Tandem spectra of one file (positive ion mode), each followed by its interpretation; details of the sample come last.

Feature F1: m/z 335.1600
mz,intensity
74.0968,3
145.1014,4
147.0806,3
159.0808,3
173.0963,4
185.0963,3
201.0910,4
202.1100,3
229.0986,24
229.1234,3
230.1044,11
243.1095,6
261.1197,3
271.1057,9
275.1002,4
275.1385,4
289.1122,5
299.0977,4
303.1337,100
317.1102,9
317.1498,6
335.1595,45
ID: Ion formula C17H23N2O5+; adduct and structure open. Retention time: 2.6 min.

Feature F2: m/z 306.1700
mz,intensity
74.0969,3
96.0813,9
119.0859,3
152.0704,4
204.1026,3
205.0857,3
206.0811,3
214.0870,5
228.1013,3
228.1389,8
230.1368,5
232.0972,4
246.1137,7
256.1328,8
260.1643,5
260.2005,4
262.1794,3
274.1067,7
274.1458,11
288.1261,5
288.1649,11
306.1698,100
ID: C17H24NO4+; most likely C17H23NO4 as [M+H]+. No structure assigned. Retention time: 2.6 min.
Peak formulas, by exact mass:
306.1698: C17H24NO4+ (precursor)
260.1643: C16H22NO2+ (loss of CH2O2)
246.1137: C14H16NO3+ (loss of C3H8O)
232.0972: C13H14NO3+ (loss of C4H10O)
228.1389: C15H18NO+ (loss of C2H6O3)
206.0811: C11H12NO3+
205.0857: C12H13O3+
204.1026: C12H14NO2+
152.0704: C8H10NO2+
119.0859: C9H11+
96.0813: C6H10N+
74.0969: C4H12N+

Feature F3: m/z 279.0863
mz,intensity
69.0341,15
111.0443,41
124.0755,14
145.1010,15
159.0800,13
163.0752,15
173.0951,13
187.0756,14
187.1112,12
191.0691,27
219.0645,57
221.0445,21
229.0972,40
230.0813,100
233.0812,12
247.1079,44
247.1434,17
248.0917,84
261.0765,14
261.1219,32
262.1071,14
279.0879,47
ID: Ion formula C14H15O6+; adduct and structure open. This scan alone may not settle the call. Retention time: 2.6 min.

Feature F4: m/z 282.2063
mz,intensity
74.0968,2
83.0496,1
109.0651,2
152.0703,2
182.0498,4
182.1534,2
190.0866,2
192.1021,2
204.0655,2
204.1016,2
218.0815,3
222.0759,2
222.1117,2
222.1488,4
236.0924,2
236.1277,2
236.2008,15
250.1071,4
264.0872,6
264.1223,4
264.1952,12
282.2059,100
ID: Ion formula C16H28NO3+; adduct and structure open. Retention time: 2.6 min.

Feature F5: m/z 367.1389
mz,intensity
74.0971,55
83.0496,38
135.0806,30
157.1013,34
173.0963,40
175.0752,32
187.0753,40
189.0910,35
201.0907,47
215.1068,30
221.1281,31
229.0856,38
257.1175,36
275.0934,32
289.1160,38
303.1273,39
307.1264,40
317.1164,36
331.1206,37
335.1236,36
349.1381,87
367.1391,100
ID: Best ion formula, uncertain: C18H23O8+. Retention time: 2.7 min.
Peak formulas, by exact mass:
367.1391: C18H23O8+ (precursor)
257.1175: C16H17O3+
229.0856: C14H13O3+
215.1068: C14H15O2+
201.0907: C13H13O2+
189.0910: C12H13O2+
187.0753: C12H11O2+
175.0752: C11H11O2+
173.0963: C12H13O+
157.1013: C12H13+
135.0806: C9H11O+
83.0496: C5H7O+

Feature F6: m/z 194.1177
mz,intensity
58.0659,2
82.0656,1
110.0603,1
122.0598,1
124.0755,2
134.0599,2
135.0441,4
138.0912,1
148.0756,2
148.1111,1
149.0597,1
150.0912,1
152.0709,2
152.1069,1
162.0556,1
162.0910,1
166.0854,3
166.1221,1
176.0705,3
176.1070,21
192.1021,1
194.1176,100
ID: C11H16NO2+; most likely C11H15NO2 as [M+H]+. No structure assigned. Retention time: 2.7 min.
Peak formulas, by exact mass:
194.1176: C11H16NO2+ (precursor)
176.1070: C11H14NO+ (loss of H2O)
166.1221: C10H16NO+ (loss of CO)
162.0910: C10H12NO+ (loss of CH4O)
152.1069: C9H14NO+ (loss of C2H2O)
152.0709: C8H10NO2+ (loss of C3H6)
150.0912: C9H12NO+ (loss of C2H4O)
149.0597: C9H9O2+ (loss of C2H7N)
148.0756: C9H10NO+ (loss of C2H6O)
138.0912: C8H12NO+ (loss of C3H4O)
135.0441: C8H7O2+ (loss of C3H9N)
134.0599: C8H8NO+ (loss of C3H8O)
124.0755: C7H10NO+ (loss of C4H6O)
122.0598: C7H8NO+ (loss of C4H8O)
110.0603: C6H8NO+ (loss of C5H8O)
58.0659: C3H8N+

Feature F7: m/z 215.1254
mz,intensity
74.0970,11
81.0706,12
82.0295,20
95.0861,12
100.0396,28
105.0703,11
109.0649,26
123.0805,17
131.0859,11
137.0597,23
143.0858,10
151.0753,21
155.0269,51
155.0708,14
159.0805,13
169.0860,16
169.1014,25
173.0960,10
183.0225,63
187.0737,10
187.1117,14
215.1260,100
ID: Ion formula C9H20NaO4+; adduct and structure open. Another ion of the same compound would help confirm this. Some main peaks are unassigned, so the spectrum may be mixed. Retention time: 2.7 min.

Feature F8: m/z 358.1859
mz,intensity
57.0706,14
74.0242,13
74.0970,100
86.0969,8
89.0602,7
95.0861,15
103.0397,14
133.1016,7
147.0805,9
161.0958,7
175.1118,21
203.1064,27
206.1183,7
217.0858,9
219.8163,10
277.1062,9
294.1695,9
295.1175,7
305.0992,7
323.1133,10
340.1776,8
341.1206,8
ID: Best ion formula, uncertain: C17H28NO7+. Retention time: 2.7 min.
Peak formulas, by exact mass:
295.1175: C15H19O6+ (loss of C2H9NO)
206.1183: C12H16NO2+
175.1118: C12H15O+
161.0958: C11H13O+
147.0805: C10H11O+
133.1016: C10H13+
103.0397: C4H7O3+
95.0861: C7H11+
89.0602: C4H9O2+
86.0969: C5H12N+
74.0970: C4H12N+
74.0242: C2H4NO2+
57.0706: C4H9+

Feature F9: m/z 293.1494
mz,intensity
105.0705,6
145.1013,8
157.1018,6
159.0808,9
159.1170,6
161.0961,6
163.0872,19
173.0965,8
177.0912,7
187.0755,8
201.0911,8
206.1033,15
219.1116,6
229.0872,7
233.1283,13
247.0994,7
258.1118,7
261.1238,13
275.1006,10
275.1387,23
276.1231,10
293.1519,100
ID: Ion formula C15H21N2O4+; adduct and structure open. Retention time: 2.7 min.
Peak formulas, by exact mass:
293.1519: C15H21N2O4+ (precursor)
276.1231: C15H18NO4+ (loss of NH3)
261.1238: C14H17N2O3+ (loss of CH4O)
233.1283: C13H17N2O2+ (loss of C2H4O2)
229.0872: C14H13O3+ (loss of CH8N2O)
201.0911: C13H13O2+ (loss of C2H8N2O2)
187.0755: C12H11O2+
177.0912: C11H13O2+
173.0965: C12H13O+
163.0872: C9H11N2O+
161.0961: C11H13O+
159.1170: C12H15+
159.0808: C11H11O+
157.1018: C12H13+
145.1013: C11H13+
105.0705: C8H9+
Candidates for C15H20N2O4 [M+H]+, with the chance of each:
0.08 Bripiodionen, CC(C)C1OC(=C2C(=O)C(CC(N)=O)N=C2O)C=CC1C
0.08 Epiderstatin, CC1CC(C)C(O)=NC1=CC(=O)CC1CC(=O)N=C(O)C1
0.84 not listed

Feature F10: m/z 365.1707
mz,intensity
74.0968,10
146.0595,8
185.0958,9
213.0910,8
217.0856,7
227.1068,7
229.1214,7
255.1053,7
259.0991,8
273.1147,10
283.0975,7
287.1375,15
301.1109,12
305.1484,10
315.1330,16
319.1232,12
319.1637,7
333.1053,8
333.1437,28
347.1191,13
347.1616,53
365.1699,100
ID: Best ion formula, uncertain: C18H25N2O6+. This scan alone may not settle the call. Retention time: 2.7 min.
Peak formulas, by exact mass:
365.1699: C18H25N2O6+ (precursor)
347.1616: C18H23N2O5+ (loss of H2O)
287.1375: C13H21NO6+•
283.0975: C17H15O4+ (loss of CH10N2O2)
227.1068: C15H15O2+
217.0856: C13H13O3+
213.0910: C14H13O2+
185.0958: C13H13O+
146.0595: C9H8NO+
74.0968: C4H12N+

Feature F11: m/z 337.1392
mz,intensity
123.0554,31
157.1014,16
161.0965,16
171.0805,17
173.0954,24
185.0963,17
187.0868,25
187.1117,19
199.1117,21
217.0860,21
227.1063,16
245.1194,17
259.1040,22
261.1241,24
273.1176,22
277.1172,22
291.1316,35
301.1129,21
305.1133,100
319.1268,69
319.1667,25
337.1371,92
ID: Losses from the precursor: CH4O to 305.1133. By mass alone: 171.0805 C12H11O+, 157.1014 C12H13+, 123.0554 C6H7N2O+. Retention time: 2.7 min.

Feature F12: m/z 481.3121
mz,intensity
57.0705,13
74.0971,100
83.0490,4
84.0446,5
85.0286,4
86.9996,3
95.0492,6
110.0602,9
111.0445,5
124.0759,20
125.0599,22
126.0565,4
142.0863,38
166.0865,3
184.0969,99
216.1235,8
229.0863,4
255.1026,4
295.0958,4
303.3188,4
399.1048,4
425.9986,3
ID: By mass alone: 142.0863 C7H12NO2+, 125.0599 C7H9O2+, 124.0759 C7H10NO+, 111.0445 C6H7O2+, 110.0602 C6H8NO+, 95.0492 C6H7O+, 84.0446 C4H6NO+, 74.0971 C4H12N+. Tentative formulas, best first: C22H45N2O9+ 0.31. Retention time: 2.7 min.

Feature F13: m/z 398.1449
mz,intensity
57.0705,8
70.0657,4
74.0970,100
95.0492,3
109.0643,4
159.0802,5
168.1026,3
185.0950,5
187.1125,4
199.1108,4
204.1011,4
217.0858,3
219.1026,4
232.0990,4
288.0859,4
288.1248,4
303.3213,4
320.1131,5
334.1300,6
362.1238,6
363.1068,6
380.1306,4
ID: Best ion formula, uncertain: C18H24NO9+. Another ion of the same compound would help confirm this. Retention time: 2.7 min.
Peak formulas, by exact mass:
362.1238: C18H20NO7+ (loss of 2 H2O)
334.1300: C17H20NO6+ (loss of CH2O2 + H2O)
320.1131: C16H18NO6+ (loss of C2H6O3)
159.0802: C11H11O+
109.0643: C7H9O+
74.0970: C4H12N+
57.0705: C4H9+

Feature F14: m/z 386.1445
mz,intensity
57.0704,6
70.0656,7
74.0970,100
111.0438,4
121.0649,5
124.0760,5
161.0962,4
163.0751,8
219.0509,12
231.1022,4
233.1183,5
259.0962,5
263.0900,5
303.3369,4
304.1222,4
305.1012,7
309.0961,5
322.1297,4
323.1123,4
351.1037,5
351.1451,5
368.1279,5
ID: Best ion formula, uncertain: C17H24NO9+. Retention time: 2.7 min.
Peak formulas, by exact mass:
322.1297: C16H20NO6+ (loss of CH2O2 + H2O)
233.1183: C14H17O3+
231.1022: C14H15O3+
219.0509: C8H11O7+
163.0751: C10H11O2+
161.0962: C11H13O+
121.0649: C8H9O+
111.0438: C6H7O2+
57.0704: C4H9+

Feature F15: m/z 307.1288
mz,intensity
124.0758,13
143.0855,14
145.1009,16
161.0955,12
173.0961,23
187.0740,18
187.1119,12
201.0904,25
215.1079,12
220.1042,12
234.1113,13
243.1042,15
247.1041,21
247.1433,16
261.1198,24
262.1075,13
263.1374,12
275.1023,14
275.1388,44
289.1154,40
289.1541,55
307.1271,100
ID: Losses from the precursor: CH4O to 275.1023, CH3NO to 262.1075. By mass alone: 173.0961 C12H13O+, 143.0855 C11H11+, 124.0758 C7H10NO+. Retention time: 2.7 min.

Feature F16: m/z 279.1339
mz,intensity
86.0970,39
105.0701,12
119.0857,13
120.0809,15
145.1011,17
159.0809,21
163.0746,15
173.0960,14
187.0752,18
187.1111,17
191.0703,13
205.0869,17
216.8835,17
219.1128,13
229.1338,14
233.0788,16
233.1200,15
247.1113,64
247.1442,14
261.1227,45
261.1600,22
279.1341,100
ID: Best ion formula, uncertain: C14H19N2O4+. Retention time: 2.7 min.
Peak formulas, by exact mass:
279.1341: C14H19N2O4+ (precursor)
219.1128: C12H15N2O2+ (loss of C2H4O2)
205.0869: C12H13O3+ (loss of C2H6N2O)
191.0703: C11H11O3+ (loss of C3H8N2O)
187.0752: C12H11O2+ (loss of C2H8N2O2)
173.0960: C12H13O+
159.0809: C11H11O+
145.1011: C11H13+
120.0809: C8H10N+
119.0857: C9H11+
105.0701: C8H9+
86.0970: C5H12N+

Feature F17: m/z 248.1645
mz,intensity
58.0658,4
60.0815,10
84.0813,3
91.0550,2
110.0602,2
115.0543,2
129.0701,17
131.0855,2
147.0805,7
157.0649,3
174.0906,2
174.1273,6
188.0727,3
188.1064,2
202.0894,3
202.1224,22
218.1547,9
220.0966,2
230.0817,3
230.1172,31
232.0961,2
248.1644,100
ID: Ion formula C15H22NO2+; adduct and structure open. Retention time: 2.7 min.
Peak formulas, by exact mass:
248.1644: C15H22NO2+ (precursor)
218.1547: C14H20NO+ (loss of CH2O)
202.1224: C13H16NO+ (loss of C2H6O)
174.1273: C12H16N+ (loss of C3H6O2)
147.0805: C10H11O+
131.0855: C10H11+
129.0701: C10H9+
115.0543: C9H7+
110.0602: C6H8NO+
91.0550: C7H7+
84.0813: C5H10N+
60.0815: C3H10N+
58.0658: C3H8N+

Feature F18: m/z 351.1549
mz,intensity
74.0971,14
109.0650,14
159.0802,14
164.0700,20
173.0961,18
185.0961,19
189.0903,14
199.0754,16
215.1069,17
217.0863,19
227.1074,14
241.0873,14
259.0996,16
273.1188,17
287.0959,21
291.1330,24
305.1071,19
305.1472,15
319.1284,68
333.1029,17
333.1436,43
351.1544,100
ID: Best ion formula, uncertain: C17H23N2O6+. This scan alone may not settle the call. Retention time: 2.7 min.
Peak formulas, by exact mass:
351.1544: C17H23N2O6+ (precursor)
241.0873: C15H13O3+
227.1074: C15H15O2+
217.0863: C13H13O3+
215.1069: C14H15O2+
199.0754: C13H11O2+
185.0961: C13H13O+
173.0961: C12H13O+
159.0802: C11H11O+
109.0650: C7H9O+
74.0971: C4H12N+

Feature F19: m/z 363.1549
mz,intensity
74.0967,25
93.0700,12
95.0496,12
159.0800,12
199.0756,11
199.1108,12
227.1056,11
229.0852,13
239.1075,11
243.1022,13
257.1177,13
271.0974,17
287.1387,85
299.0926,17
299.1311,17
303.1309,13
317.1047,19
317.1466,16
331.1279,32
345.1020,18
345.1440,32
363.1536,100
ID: By mass alone: 95.0496 C6H7O+, 93.0700 C7H9+, 74.0967 C4H12N+. Retention time: 2.7 min.

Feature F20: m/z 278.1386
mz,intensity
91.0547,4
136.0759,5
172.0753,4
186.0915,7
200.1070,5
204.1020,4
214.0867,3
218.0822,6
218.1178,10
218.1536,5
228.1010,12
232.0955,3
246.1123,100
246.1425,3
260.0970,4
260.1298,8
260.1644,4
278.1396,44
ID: C15H20NO4+; most likely C15H19NO4 as [M+H]+. No structure assigned. Retention time: 2.7 min.
Peak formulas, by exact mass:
278.1396: C15H20NO4+ (precursor)
260.1298: C15H18NO3+ (loss of H2O)
246.1123: C14H16NO3+ (loss of CH4O)
218.1178: C13H16NO2+ (loss of C2H4O2)
218.0822: C12H12NO3+ (loss of C3H8O)
204.1020: C12H14NO2+ (loss of C3H6O2)
200.1070: C13H14NO+ (loss of C2H6O3)
186.0915: C12H12NO+ (loss of C3H8O3)
136.0759: C8H10NO+

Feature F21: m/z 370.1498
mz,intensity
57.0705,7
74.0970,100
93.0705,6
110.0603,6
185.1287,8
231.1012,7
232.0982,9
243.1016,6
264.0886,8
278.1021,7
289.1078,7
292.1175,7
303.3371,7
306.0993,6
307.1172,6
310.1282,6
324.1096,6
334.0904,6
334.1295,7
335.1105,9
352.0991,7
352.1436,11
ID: Best ion formula, uncertain: C17H24NO8+. This scan alone may not settle the call. Retention time: 2.8 min.
Peak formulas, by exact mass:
334.1295: C17H20NO6+ (loss of 2 H2O)
324.1096: C15H18NO7+ (loss of C2H6O)
289.1078: C16H17O5+ (loss of CH7NO3)
278.1021: C14H16NO5+ (loss of C3H8O3)
243.1016: C15H15O3+
232.0982: C13H14NO3+
231.1012: C14H15O3+
110.0603: C6H8NO+
93.0705: C7H9+
74.0970: C4H12N+
57.0705: C4H9+

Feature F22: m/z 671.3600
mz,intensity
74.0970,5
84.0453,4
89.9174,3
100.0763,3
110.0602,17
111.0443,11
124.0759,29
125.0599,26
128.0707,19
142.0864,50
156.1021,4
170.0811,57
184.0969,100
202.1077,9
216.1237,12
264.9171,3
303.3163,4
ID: By mass alone: 170.0811 C8H12NO3+, 142.0864 C7H12NO2+, 128.0707 C6H10NO2+, 125.0599 C7H9O2+, 124.0759 C7H10NO+, 111.0443 C6H7O2+, 110.0602 C6H8NO+, 74.0970 C4H12N+. Retention time: 2.8 min.

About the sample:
Source given for the study: environmental samples
Acquired on: Q Exactive HF
Preparation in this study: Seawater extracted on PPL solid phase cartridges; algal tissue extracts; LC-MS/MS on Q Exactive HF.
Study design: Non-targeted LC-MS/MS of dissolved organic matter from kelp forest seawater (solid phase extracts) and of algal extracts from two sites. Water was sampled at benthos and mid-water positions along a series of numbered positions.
Setting: kelp forest site 1
Extract: PPL solid phase extraction
Material: seawater dissolved organic matter
Water position: Benthos
Title: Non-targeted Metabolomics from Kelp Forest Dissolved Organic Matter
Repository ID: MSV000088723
